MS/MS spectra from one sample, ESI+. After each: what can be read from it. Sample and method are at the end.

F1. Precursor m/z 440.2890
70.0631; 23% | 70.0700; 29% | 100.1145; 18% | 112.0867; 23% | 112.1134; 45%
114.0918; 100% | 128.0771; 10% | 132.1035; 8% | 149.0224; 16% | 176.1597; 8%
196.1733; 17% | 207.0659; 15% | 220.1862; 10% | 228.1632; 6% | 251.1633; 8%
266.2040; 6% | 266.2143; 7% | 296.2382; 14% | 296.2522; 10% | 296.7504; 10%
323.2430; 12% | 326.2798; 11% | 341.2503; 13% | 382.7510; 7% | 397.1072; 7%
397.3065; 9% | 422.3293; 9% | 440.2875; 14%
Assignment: Tentative composition C26H38N3O3+. Observed at 5.9 min.
Peaks: m/z 112.0867 C5H10N3+ | m/z 112.1134 C7H14N+ | m/z 114.0918 C6H12NO+ | m/z 149.0224 C8H5O3+ | m/z 251.1633 C15H23O3+ | m/z 296.2382 C21H30N+ | m/z 341.2503 C23H33O2+ (C3H5N3O lost) | m/z 440.2875 precursor
Possible structures for C26H37N3O3 [M+H]+ (probability): MN-25, COc1cccc2c(C(=O)NC3C4(C)CCC(C4)C3(C)C)cn(CCN3CCOCC3)c12, p=47% | other, p=53%

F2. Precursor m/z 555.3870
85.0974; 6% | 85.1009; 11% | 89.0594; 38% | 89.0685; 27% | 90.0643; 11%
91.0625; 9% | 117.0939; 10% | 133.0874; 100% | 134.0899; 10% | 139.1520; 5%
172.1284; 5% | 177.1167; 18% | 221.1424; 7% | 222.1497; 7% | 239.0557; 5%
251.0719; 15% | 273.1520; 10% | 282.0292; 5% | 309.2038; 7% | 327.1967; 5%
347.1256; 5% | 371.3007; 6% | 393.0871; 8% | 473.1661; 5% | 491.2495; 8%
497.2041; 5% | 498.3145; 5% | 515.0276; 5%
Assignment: Tentative composition C31H55O8+. A better scan would help confirm this. Observed at 9.6 min.
Peaks: m/z 85.1009 C6H13+ | m/z 239.0557 C11H11O6+ | m/z 309.2038 C18H29O4+

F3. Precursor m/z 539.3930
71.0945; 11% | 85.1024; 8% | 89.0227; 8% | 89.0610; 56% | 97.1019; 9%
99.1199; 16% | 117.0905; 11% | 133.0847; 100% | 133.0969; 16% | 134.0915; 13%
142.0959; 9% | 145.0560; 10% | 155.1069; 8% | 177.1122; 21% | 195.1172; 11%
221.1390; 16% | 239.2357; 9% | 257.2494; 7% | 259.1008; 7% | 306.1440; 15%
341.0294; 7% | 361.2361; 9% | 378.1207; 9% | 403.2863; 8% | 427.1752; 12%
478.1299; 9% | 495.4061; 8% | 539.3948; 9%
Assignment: Tentative composition C31H55O7+. Observed at 10.6 min.
Peaks: m/z 85.1024 C6H13+ | m/z 89.0227 C3H5O3+ | m/z 97.1019 C7H13+ | m/z 117.0905 C6H13O2+ | m/z 155.1069 C9H15O2+ | m/z 195.1172 C15H15+ | m/z 239.2357 C16H31O+ | m/z 257.2494 C16H33O2+ | m/z 495.4061 C30H55O5+ (CO2 lost) | m/z 539.3948 precursor

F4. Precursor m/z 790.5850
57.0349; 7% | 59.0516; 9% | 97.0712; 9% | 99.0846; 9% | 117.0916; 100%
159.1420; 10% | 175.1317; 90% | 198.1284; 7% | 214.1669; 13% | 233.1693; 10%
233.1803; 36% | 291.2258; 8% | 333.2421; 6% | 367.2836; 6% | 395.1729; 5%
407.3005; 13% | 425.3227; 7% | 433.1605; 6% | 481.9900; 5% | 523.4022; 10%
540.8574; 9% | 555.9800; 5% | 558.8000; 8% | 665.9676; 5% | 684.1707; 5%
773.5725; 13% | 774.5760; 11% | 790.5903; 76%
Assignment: Tentative composition C39H84NO14+. Observed at 9.9 min.
Peaks: m/z 57.0349 C3H5O+ | m/z 117.0916 C6H13O2+ | m/z 175.1317 C9H19O3+ | m/z 198.1284 C14H16N+ | m/z 333.2421 C21H33O3+ | m/z 367.2836 C22H39O4+ | m/z 407.3005 C21H43O7+ | m/z 790.5903 precursor
Possible structures for C39H80O14 [M+NH4]+ (probability): CC(O)COC(C)COC(C)COC(C)COC(C)COC(C)COC(C)COC(C)COC(C)COC(C)COC(C)COC(C)COC(C)CO, p=20% | other, p=80%

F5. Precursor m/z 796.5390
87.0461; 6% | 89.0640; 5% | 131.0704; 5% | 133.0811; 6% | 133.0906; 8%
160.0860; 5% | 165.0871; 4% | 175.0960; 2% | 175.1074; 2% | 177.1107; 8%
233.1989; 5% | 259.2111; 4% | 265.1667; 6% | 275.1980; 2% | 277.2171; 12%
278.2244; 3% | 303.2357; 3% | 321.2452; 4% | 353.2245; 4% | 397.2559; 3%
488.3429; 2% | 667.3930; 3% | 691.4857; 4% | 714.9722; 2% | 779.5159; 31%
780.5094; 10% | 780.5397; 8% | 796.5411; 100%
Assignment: Composition C40H78NO14+; not identified further. A better scan would help confirm this. Observed at 9.8 min.
Peaks: m/z 131.0704 C6H11O3+ | m/z 175.0960 C8H15O4+ | m/z 177.1107 C8H17O4+ | m/z 275.1980 C18H27O2+ | m/z 277.2171 C18H29O2+ | m/z 353.2245 C27H29+ | m/z 667.3930 C32H59O14+ | m/z 779.5159 C40H75O14+ (NH3 lost) | m/z 780.5094 C39H74NO14+ (CH4 lost) | m/z 796.5411 precursor

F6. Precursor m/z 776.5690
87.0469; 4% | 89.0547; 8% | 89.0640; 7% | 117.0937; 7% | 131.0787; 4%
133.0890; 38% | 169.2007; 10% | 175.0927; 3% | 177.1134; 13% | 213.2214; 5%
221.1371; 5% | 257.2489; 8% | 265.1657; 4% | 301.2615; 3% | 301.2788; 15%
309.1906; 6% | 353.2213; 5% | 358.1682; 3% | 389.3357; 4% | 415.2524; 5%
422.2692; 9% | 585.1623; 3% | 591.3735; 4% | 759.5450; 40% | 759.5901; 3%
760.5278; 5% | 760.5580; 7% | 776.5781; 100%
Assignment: Tentative composition C38H82NO14+. Observed at 10.6 min.
Peaks: m/z 177.1134 C8H17O4+ | m/z 213.2214 C14H29O+ | m/z 221.1371 C10H21O5+ | m/z 257.2489 C16H33O2+ | m/z 265.1657 C12H25O6+ | m/z 309.1906 C14H29O7+ | m/z 415.2524 C18H39O10+ | m/z 422.2692 C27H36NO3+ | m/z 759.5450 C38H79O14+ (NH3 lost) | m/z 776.5781 precursor

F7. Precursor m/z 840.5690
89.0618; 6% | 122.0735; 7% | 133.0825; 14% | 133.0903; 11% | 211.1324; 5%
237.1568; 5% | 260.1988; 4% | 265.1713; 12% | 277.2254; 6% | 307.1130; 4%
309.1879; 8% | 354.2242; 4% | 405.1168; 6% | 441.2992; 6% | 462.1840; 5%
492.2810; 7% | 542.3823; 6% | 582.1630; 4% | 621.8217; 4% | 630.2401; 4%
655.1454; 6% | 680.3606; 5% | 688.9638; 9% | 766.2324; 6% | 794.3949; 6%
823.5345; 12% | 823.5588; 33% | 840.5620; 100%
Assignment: Tentative composition C42H82NO15+. A better scan would help confirm this. Observed at 9.8 min.
Peaks: m/z 211.1324 C12H19O3+ | m/z 307.1130 C23H15O+ | m/z 405.1168 C20H21O9+ | m/z 441.2992 C28H41O4+ | m/z 492.2810 C23H42NO10+ | m/z 823.5345 C42H79O15+ (NH3 lost) | m/z 840.5620 precursor

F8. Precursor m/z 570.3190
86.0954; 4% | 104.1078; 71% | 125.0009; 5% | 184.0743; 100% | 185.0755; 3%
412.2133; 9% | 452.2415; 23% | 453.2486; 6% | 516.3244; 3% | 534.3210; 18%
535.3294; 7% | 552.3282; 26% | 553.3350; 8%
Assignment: C29H49NO8P+; most likely C29H48NO8P as [M+H]+. No structure assigned. Observed at 5.3 min.
Peaks: m/z 104.1078 C5H14NO+ | m/z 125.0009 C2H6O4P+ | m/z 412.2133 C17H35NO8P+

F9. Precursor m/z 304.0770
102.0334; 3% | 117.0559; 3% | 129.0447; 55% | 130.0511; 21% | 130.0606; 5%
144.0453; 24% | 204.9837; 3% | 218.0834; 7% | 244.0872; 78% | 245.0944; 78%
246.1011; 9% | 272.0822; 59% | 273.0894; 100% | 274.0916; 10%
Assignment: Reads as calcium adduct ion (CaC14H15N3ONa+). Observed at 7.4 min.

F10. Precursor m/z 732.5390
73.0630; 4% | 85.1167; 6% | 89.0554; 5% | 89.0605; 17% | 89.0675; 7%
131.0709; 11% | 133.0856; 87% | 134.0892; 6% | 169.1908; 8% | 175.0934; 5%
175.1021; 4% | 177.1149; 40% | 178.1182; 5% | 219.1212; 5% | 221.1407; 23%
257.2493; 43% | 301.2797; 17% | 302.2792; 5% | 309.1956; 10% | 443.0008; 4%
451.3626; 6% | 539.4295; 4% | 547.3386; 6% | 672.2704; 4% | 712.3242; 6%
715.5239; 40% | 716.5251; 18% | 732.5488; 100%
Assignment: Tentative composition C36H78NO13+. Another ion of the same compound would help confirm this. Observed at 10.6 min.
Peaks: m/z 89.0605 C4H9O2+ | m/z 131.0709 C6H11O3+ | m/z 133.0856 C6H13O3+ | m/z 219.1212 C10H19O5+ | m/z 257.2493 C16H33O2+ | m/z 451.3626 C24H51O7+ | m/z 715.5239 C36H75O13+ (NH3 lost) | m/z 732.5488 precursor

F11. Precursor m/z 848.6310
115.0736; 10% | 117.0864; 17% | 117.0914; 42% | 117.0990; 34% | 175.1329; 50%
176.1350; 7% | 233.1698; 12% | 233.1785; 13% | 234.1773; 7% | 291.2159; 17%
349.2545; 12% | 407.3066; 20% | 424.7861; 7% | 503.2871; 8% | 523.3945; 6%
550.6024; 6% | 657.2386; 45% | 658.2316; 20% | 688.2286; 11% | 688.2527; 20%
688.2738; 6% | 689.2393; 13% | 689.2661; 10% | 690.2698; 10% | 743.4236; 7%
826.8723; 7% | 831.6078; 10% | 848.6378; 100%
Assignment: Tentative composition C42H90NO15+. Another ion of the same compound would help confirm this. Observed at 10.3 min.

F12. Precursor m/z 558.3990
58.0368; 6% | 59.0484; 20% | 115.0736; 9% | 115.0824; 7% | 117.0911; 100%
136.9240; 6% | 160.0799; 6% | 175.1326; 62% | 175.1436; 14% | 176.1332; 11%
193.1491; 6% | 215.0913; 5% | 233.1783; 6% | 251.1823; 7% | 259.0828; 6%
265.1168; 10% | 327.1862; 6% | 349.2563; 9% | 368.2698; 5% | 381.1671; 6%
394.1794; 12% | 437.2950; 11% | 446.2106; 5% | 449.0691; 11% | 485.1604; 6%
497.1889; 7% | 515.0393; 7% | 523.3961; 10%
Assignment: Tentative composition C30H56NO8+. Observed at 7.9 min.
Peaks: m/z 59.0484 C3H7O+ | m/z 117.0911 C6H13O2+ | m/z 175.1326 C9H19O3+ | m/z 215.0913 C10H15O5+ | m/z 259.0828 C11H15O7+ | m/z 349.2563 C18H37O6+

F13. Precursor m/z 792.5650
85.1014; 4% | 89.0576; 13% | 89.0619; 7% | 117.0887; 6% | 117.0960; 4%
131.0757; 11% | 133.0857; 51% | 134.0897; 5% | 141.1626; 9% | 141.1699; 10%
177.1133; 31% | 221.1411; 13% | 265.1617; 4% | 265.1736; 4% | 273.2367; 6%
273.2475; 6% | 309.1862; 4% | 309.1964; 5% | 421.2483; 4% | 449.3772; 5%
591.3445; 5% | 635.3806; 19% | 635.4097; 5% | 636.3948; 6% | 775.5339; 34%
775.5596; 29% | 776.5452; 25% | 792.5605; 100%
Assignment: Tentative composition C38H82NO15+. Observed at 9.6 min.
Peaks: m/z 85.1014 C6H13+ | m/z 133.0857 C6H13O3+ | m/z 141.1626 C10H21+ | m/z 177.1133 C8H17O4+ | m/z 309.1862 C21H25O2+ | m/z 635.3806 C28H59O15+ | m/z 775.5339 C38H79O15+ (NH3 lost) | m/z 792.5605 precursor

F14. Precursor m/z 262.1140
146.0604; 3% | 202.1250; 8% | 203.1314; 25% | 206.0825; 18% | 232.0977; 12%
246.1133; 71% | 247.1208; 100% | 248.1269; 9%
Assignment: Reads as calcium adduct ion (CaC10H24NO2S+). Observed at 9.3 min.

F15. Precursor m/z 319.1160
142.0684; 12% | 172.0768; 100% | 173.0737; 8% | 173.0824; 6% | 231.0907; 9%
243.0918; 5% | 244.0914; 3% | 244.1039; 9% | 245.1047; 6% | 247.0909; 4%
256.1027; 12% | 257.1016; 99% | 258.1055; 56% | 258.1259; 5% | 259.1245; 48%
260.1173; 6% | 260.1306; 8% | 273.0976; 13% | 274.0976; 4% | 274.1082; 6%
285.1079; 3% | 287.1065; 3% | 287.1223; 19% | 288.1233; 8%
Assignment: Reads as calcium adduct ion (CaC14H24O4Na+). Observed at 5.9 min.

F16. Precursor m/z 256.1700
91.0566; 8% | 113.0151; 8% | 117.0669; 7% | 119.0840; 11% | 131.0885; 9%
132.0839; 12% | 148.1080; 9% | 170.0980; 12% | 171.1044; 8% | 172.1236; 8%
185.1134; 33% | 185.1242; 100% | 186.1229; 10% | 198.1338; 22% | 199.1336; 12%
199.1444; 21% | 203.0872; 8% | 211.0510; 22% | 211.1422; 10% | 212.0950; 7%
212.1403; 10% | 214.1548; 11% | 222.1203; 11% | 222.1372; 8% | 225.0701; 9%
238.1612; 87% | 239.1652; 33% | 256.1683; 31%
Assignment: Tentative composition C17H22NO+. A better scan would help confirm this. Observed at 7.9 min.

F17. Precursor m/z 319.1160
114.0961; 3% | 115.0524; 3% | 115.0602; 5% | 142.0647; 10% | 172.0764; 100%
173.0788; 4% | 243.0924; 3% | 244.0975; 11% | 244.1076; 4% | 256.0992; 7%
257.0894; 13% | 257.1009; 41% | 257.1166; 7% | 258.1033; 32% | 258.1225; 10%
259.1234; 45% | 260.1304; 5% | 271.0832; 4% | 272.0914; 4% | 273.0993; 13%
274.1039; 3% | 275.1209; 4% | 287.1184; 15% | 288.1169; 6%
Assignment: Reads as calcium adduct ion (CaC14H24O4Na+). Observed at 5.9 min.

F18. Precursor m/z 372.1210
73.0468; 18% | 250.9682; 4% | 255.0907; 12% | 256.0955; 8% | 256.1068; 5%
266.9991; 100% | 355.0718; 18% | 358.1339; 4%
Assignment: Reads as siloxane background ion. Observed at 11.1 min.

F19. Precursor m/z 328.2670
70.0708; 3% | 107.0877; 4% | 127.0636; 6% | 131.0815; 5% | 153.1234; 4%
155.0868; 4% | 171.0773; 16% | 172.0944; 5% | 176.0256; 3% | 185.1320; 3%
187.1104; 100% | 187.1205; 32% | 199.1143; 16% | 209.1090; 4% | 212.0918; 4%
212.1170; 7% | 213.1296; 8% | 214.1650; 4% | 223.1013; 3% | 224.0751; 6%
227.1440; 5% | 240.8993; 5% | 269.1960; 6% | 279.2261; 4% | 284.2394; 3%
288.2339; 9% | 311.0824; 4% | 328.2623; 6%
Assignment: Tentative composition C22H34NO+. A better scan would help confirm this. Observed at 10.2 min.
Peaks: m/z 155.0868 C12H11+ | m/z 187.1104 C13H15O+ | m/z 227.1440 C16H19O+ | m/z 288.2339 C19H30NO+ (C3H4 lost) | m/z 328.2623 precursor

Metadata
Source given for the study: cover crops
Preparation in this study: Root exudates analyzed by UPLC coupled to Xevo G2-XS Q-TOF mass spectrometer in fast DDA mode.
Material: root exudate
Title: CoverCrop RootExudates LCMS/MS DDA
Repository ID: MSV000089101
